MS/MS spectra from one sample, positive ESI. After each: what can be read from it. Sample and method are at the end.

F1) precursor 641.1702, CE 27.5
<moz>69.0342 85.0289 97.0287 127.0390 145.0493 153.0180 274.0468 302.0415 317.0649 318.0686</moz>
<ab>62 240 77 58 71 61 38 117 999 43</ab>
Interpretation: Likely formula C28H32O17 ([M+H]+, ion C28H33O17+). Likely class: Flavonoids.
Possible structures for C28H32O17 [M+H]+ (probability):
  Isorhamnetin 3-gentiobioside, COc1cc(-c2oc3cc(O)cc(O)c3c(=O)c2OC2OC(COC3OC(CO)C(O)C(O)C3O)C(O)C(O)C2O)ccc1O 0.30
  Isorhamnetin 3-sophoroside, COc1cc(-c2oc3cc(O)cc(O)c3c(=O)c2OC2OC(CO)C(O)C(O)C2OC2OC(CO)C(O)C(O)C2O)ccc1O 0.09
  RH-Mpap, COc1cc(O)c2c(=O)c(OC3OC(CO)C(O)C(O)C3OC3OC(CO)C(O)C(O)C3O)c(-c3ccc(O)c(O)c3)oc2c1 0.03
  none of these 0.58
Fragment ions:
  317.0649 = C16H13O7+
  302.0415 = C15H10O7+•
  153.0180 = C7H5O4+
  145.0493 = C6H9O4+
  127.0390 = C6H7O3+
  97.0287 = C5H5O2+
  85.0289 = C4H5O2+
  69.0342 = C4H5O+

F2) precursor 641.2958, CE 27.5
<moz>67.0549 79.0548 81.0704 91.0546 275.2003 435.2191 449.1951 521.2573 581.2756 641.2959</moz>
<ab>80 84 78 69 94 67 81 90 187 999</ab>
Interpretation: Mass differences fit C2H4O2 to 581.2756. Small ions: 91.0546 C7H7+, 81.0704 C6H9+, 79.0548 C6H7+. Often a marker: 91.0546 (benzyl or tropylium); isomers are possible.

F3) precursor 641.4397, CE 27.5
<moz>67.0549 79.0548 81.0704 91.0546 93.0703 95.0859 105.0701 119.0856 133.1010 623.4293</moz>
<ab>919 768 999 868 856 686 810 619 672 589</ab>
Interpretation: Mass differences fit H2O to 623.4293. Small ions: 133.1010 C10H13+, 119.0856 C9H11+, 105.0701 C8H9+, 95.0859 C7H11+, 93.0703 C7H9+, 91.0546 C7H7+, 81.0704 C6H9+, 79.0548 C6H7+. Often a marker: 91.0546 (benzyl or tropylium); isomers are possible.

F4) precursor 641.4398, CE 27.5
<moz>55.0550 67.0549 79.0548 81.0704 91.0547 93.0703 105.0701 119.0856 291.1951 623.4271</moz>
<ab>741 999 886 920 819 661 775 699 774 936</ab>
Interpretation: Small ions: 119.0856 C9H11+, 105.0701 C8H9+, 93.0703 C7H9+, 91.0547 C7H7+, 81.0704 C6H9+, 79.0548 C6H7+. Often a marker: 91.0547 (benzyl or tropylium); isomers are possible.

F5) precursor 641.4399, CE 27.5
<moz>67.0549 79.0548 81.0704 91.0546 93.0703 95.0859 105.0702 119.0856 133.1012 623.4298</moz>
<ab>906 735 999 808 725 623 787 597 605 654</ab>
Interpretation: Mass differences fit H2O to 623.4298. Small ions: 133.1012 C10H13+, 119.0856 C9H11+, 105.0702 C8H9+, 95.0859 C7H11+, 93.0703 C7H9+, 91.0546 C7H7+, 81.0704 C6H9+, 79.0548 C6H7+. Often a marker: 91.0546 (benzyl or tropylium); isomers are possible.

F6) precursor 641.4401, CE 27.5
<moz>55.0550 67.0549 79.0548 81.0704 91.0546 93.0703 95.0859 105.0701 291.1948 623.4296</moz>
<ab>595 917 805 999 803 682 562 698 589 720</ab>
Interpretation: Mass differences fit H2O to 623.4296. Small ions: 105.0701 C8H9+, 95.0859 C7H11+, 93.0703 C7H9+, 91.0546 C7H7+, 81.0704 C6H9+, 79.0548 C6H7+. Often a marker: 91.0546 (benzyl or tropylium); isomers are possible.

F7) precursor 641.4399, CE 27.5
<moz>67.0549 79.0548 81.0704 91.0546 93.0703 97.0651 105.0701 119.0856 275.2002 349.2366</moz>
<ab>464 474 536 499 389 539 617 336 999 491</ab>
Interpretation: Likely formula C39H60O7 ([M+H]+, ion C39H61O7+).
Possible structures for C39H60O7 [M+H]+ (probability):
  CCC=CCC1C(=O)C=CC1CCCCCCCC(=O)OCC(CO)OC(=O)CCCCCCCC1C=CC(=O)C1CC=CCC (in silico) 0.13
  CCC=CCC1C(=O)C=CC1CCCCCCCC(=O)OCC(O)COC(=O)CCCCCCCC1C=CC(=O)C1CC=CCC (in silico) 0.04
  none of these 0.83
Fragment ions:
  349.2366 = C21H33O4+
  275.2002 = C18H27O2+
  119.0856 = C9H11+
  105.0701 = C8H9+
  97.0651 = C6H9O+
  93.0703 = C7H9+
  91.0546 = C7H7+
  81.0704 = C6H9+
  79.0548 = C6H7+
  67.0549 = C5H7+

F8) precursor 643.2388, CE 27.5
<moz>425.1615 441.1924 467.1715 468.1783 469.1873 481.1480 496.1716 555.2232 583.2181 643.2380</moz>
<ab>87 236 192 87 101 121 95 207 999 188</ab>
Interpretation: Tentative composition C34H35N4O9+.
Fragment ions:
  643.2380 = C34H35N4O9+ precursor
  583.2181 = C32H31N4O7+
  555.2232 = C31H31N4O6+
  496.1716 = C25H26N3O8+
  481.1480 = C26H25O9+
  441.1924 = C26H25N4O3+
  425.1615 = C25H21N4O3+

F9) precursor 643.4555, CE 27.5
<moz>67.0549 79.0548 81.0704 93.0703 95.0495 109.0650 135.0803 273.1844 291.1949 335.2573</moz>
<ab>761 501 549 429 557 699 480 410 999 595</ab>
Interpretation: Tentative composition C39H63O7+.
Fragment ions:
  335.2573 = C21H35O3+
  291.1949 = C18H27O3+
  273.1844 = C18H25O2+
  135.0803 = C9H11O+
  109.0650 = C7H9O+
  95.0495 = C6H7O+
  93.0703 = C7H9+
  81.0704 = C6H9+
  79.0548 = C6H7+
  67.0549 = C5H7+

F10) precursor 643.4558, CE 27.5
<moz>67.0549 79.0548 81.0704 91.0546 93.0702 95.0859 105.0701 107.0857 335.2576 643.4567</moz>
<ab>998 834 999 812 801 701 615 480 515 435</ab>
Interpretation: Tentative composition C39H63O7+.
Fragment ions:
  643.4567 = C39H63O7+ precursor
  335.2576 = C21H35O3+
  107.0857 = C8H11+
  105.0701 = C8H9+
  95.0859 = C7H11+
  93.0702 = C7H9+
  91.0546 = C7H7+
  81.0704 = C6H9+
  79.0548 = C6H7+
  67.0549 = C5H7+

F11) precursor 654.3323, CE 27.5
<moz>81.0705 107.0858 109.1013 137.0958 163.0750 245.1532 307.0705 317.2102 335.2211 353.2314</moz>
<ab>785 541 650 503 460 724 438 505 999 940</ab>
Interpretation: Candidate ion formulas, none certain: C42H44N3O4+ (score 0.11, explains 100%). Small ions: 137.0958 C9H13O+, 109.1013 C8H13+, 107.0858 C8H11+, 81.0705 C6H9+.

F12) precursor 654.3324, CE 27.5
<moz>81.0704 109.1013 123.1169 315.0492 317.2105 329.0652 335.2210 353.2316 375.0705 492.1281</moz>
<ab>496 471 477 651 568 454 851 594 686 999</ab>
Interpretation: Small ions: 123.1169 C9H15+, 109.1013 C8H13+, 81.0704 C6H9+.

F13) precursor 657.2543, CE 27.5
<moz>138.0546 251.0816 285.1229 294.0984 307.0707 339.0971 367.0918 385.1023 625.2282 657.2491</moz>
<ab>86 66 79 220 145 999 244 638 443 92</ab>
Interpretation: Tentative composition C35H37N4O9+.
Fragment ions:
  657.2491 = C35H37N4O9+ precursor
  625.2282 = C34H33N4O8+
  385.1023 = C19H17N2O7+
  367.0918 = C19H15N2O6+
  339.0971 = C18H15N2O5+
  307.0707 = C17H11N2O4+
  285.1229 = C16H17N2O3+
  251.0816 = C15H11N2O2+
  138.0546 = C7H8NO2+

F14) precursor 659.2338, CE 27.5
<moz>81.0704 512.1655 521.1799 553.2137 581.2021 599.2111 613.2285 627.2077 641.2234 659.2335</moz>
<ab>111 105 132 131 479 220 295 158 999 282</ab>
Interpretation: Likely Cc1c(CCC(=O)O)c2cc3[nH]c(cc4nc(cc5nc(cc1[nH]2)C(=O)C5(C)CC(=O)O)C(=O)C4(C)CC(=O)O)c(C)c3CCC(=O)O (C34H34N4O10, [M+H]+).
Possible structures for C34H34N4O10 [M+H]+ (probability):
  Cc1c(CCC(=O)O)c2cc3[nH]c(cc4nc(cc5nc(cc1[nH]2)C(=O)C5(C)CC(=O)O)C(=O)C4(C)CC(=O)O)c(C)c3CCC(=O)O 0.71
  none of these 0.29
Fragment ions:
  659.2335 = C34H35N4O10+ precursor
  641.2234 = C34H33N4O9+
  627.2077 = C33H31N4O9+
  613.2285 = C33H33N4O8+
  599.2111 = C32H31N4O8+
  581.2021 = C32H29N4O7+
  512.1655 = C25H26N3O9+
  81.0704 = C6H9+

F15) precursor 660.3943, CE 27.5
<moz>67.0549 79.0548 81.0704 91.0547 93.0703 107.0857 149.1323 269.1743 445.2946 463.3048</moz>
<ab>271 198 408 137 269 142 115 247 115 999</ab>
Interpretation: Likely formula C33H54O12 ([M+NH4]+, ion C33H58NO12+).
Fragment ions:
  463.3048 = C27H43O6+
  269.1743 = C15H25O4+
  149.1323 = C11H17+
  107.0857 = C8H11+
  93.0703 = C7H9+
  91.0547 = C7H7+
  81.0704 = C6H9+
  79.0548 = C6H7+
  67.0549 = C5H7+

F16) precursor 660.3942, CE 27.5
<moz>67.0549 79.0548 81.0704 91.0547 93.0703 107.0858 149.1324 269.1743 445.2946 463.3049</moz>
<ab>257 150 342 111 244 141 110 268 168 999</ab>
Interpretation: Likely formula C33H54O12 ([M+NH4]+, ion C33H58NO12+).
Fragment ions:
  463.3049 = C27H43O6+
  269.1743 = C15H25O4+
  149.1324 = C11H17+
  107.0858 = C8H11+
  93.0703 = C7H9+
  91.0547 = C7H7+
  81.0704 = C6H9+
  79.0548 = C6H7+
  67.0549 = C5H7+

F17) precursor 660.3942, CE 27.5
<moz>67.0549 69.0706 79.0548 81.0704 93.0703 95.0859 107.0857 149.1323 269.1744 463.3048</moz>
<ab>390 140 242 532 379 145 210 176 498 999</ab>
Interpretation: Likely formula C33H54O12 ([M+NH4]+, ion C33H58NO12+).
Fragment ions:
  463.3048 = C27H43O6+
  269.1744 = C15H25O4+
  149.1323 = C11H17+
  107.0857 = C8H11+
  95.0859 = C7H11+
  93.0703 = C7H9+
  81.0704 = C6H9+
  79.0548 = C6H7+
  69.0706 = C5H9+
  67.0549 = C5H7+

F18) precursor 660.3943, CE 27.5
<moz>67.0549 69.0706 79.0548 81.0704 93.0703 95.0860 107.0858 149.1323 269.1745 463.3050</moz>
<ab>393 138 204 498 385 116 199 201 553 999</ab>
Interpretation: Likely formula C33H54O12 ([M+NH4]+, ion C33H58NO12+).
Fragment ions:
  463.3050 = C27H43O6+
  269.1745 = C15H25O4+
  149.1323 = C11H17+
  107.0858 = C8H11+
  95.0860 = C7H11+
  93.0703 = C7H9+
  81.0704 = C6H9+
  79.0548 = C6H7+
  69.0706 = C5H9+
  67.0549 = C5H7+

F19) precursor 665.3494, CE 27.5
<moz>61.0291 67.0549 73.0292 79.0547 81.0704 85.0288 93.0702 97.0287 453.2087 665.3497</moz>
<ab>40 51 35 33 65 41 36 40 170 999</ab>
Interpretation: Likely formula C33H54O12 ([M+Na]+, ion C33H54NaO12+).
Fragment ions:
  665.3497 = C33H54NaO12+ precursor
  453.2087 = C21H34NaO9+
  97.0287 = C5H5O2+
  93.0702 = C7H9+
  85.0288 = C4H5O2+
  81.0704 = C6H9+
  79.0547 = C6H7+
  73.0292 = C3H5O2+
  67.0549 = C5H7+
  61.0291 = C2H5O2+

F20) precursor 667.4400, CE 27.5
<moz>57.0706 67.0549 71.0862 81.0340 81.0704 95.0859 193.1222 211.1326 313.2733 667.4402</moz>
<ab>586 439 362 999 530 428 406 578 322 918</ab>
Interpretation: Small ions: 95.0859 C7H11+, 81.0704 C6H9+, 81.0340 C5H5O+.

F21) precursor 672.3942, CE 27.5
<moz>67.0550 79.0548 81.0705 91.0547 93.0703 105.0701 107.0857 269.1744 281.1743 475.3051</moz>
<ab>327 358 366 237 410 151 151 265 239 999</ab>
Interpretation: Likely formula C34H54O12 ([M+NH4]+, ion C34H58NO12+).
Fragment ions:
  475.3051 = C28H43O6+
  281.1743 = C16H25O4+
  269.1744 = C15H25O4+
  107.0857 = C8H11+
  105.0701 = C8H9+
  93.0703 = C7H9+
  91.0547 = C7H7+
  81.0705 = C6H9+
  79.0548 = C6H7+
  67.0550 = C5H7+

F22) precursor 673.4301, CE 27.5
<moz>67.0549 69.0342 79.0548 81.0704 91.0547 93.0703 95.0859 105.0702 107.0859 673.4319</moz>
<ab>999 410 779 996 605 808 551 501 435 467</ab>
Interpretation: Small ions: 107.0859 C8H11+, 105.0702 C8H9+, 95.0859 C7H11+, 93.0703 C7H9+, 91.0547 C7H7+, 81.0704 C6H9+, 79.0548 C6H7+. Often a marker: 91.0547 (benzyl or tropylium); isomers are possible.

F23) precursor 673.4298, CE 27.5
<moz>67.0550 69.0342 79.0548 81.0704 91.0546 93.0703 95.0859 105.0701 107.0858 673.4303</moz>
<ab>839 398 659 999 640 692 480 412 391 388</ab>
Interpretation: Small ions: 107.0858 C8H11+, 105.0701 C8H9+, 95.0859 C7H11+, 93.0703 C7H9+, 91.0546 C7H7+, 81.0704 C6H9+, 79.0548 C6H7+. Often a marker: 91.0546 (benzyl or tropylium); isomers are possible.

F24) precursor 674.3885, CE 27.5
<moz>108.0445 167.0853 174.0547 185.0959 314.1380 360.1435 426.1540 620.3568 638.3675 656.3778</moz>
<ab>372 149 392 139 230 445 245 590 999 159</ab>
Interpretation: Tentative composition C37H56NO10+.
Fragment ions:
  656.3778 = C37H54NO9+
  638.3675 = C37H52NO8+
  620.3568 = C37H50NO7+
  360.1435 = C19H22NO6+
  314.1380 = C18H20NO4+
  185.0959 = C13H13O+
  174.0547 = C10H8NO2+
  167.0853 = C13H11+
  108.0445 = C6H6NO+

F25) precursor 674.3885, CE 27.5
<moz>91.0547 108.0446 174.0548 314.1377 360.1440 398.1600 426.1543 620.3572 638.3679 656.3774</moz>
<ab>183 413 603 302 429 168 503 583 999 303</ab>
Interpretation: Tentative composition C37H56NO10+.
Fragment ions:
  656.3774 = C37H54NO9+
  638.3679 = C37H52NO8+
  620.3572 = C37H50NO7+
  398.1600 = C22H24NO6+
  360.1440 = C19H22NO6+
  314.1377 = C18H20NO4+
  174.0548 = C10H8NO2+
  108.0446 = C6H6NO+
  91.0547 = C7H7+

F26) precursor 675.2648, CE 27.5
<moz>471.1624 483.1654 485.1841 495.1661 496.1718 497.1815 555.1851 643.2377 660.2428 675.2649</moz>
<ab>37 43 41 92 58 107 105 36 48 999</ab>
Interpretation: Candidate ion formulas, none certain: C35H39N4O10+ (score 0.24, explains 95%). Mass differences fit CH4O to 643.2377.

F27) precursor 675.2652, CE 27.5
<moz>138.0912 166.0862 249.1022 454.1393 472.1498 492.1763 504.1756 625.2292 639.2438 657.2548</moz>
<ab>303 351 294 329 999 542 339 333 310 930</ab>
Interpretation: Likely formula C35H38N4O10 ([M+H]+, ion C35H39N4O10+).
Fragment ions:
  657.2548 = C35H37N4O9+
  639.2438 = C35H35N4O8+
  625.2292 = C34H33N4O8+
  504.1756 = C27H26N3O7+
  492.1763 = C26H26N3O7+
  472.1498 = C26H22N3O6+
  454.1393 = C26H20N3O5+
  249.1022 = C16H13N2O+
  166.0862 = C9H12NO2+
  138.0912 = C8H12NO+

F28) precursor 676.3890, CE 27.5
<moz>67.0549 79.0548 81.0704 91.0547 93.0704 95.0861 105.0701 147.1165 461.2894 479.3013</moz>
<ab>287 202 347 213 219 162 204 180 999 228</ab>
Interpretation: Likely formula C33H54O13 ([M+NH4]+, ion C33H58NO13+).
Fragment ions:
  479.3013 = C27H43O7+
  147.1165 = C11H15+
  105.0701 = C8H9+
  95.0861 = C7H11+
  93.0704 = C7H9+
  91.0547 = C7H7+
  81.0704 = C6H9+
  79.0548 = C6H7+
  67.0549 = C5H7+

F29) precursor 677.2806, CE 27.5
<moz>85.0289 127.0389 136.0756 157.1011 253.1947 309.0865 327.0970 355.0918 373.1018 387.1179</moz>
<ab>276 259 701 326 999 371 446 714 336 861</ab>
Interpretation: Small ions: 157.1011 C12H13+, 136.0756 C8H10NO+, 127.0389 C6H7O3+, 85.0289 C4H5O2+. Often a marker: 136.0756 (tyrosine immonium); isomers are possible.

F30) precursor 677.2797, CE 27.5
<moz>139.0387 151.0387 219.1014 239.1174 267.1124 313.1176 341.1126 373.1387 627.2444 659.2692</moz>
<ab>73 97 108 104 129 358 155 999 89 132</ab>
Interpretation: Tentative composition C35H41N4O10+. Likely class: Tetrapyrroles and derivatives.
Fragment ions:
  659.2692 = C35H39N4O9+
  627.2444 = C34H35N4O8+
  373.1387 = C19H21N2O6+
  341.1126 = C18H17N2O5+
  313.1176 = C17H17N2O4+
  267.1124 = C16H15N2O2+
  239.1174 = C15H15N2O+
  219.1014 = C13H15O3+
  151.0387 = C8H7O3+
  139.0387 = C7H7O3+

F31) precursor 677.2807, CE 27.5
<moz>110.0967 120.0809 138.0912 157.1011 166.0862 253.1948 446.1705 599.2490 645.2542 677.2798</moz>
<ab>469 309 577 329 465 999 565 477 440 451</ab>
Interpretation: Mass differences fit CH4O to 645.2542. Small ions: 157.1011 C12H13+, 138.0912 C8H12NO+, 120.0809 C8H10N+, 110.0967 C7H12N+. Often a marker: 120.0809 (phenylalanine immonium); isomers are possible.

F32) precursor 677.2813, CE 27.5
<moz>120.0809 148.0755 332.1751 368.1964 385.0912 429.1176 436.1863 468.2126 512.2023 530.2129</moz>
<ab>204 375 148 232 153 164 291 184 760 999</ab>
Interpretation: Small ions: 120.0809 C8H10N+. Often a marker: 120.0809 (phenylalanine immonium); isomers are possible.

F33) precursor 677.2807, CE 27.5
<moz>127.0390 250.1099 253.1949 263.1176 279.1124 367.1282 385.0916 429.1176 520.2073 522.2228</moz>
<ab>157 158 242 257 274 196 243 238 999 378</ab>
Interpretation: Likely formula C35H40N4O10 ([M+H]+, ion C35H41N4O10+). Likely class: Tetrapyrroles and derivatives.
Fragment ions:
  522.2228 = C28H32N3O7+
  520.2073 = C28H30N3O7+
  367.1282 = C20H19N2O5+
  279.1124 = C17H15N2O2+
  263.1176 = C17H15N2O+
  253.1949 = C19H25+
  250.1099 = C16H14N2O+•
  127.0390 = C6H7O3+

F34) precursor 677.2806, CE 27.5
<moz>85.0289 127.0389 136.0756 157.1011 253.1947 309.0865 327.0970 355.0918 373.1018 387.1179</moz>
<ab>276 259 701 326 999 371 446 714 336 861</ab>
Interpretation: Small ions: 157.1011 C12H13+, 136.0756 C8H10NO+, 127.0389 C6H7O3+, 85.0289 C4H5O2+. Often a marker: 136.0756 (tyrosine immonium); isomers are possible.

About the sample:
Source given for the study: Dioscorea bulbifera
MS platform: Q Exactive
Study: Reference metabolome of Dioscorea bulbifera, several tissues, redundant spectra removed
